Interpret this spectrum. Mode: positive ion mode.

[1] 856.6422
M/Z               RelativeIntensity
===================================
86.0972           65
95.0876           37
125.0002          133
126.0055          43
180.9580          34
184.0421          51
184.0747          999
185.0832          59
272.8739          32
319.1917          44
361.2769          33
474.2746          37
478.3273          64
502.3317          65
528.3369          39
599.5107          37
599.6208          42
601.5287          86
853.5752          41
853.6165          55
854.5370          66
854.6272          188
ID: Likely formula C48H90NO9P ([M+H]+, ion C48H91NO9P+). Class: Glycerophospholipids. Estimated probability 0.75. It comes off at 10.2 min.
Peak assignments: 502.3317 C26H49NO6P+; 319.1917 C19H27O4+; 184.0747 C5H15NO4P+; 125.0002 C2H6O4P+; 86.0972 C5H12N+

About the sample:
Acquired on: maXis 4G
Study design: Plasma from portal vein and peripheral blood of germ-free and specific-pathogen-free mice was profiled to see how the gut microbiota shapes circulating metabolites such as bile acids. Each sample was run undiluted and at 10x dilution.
Sample metadata: run type: blank
Study: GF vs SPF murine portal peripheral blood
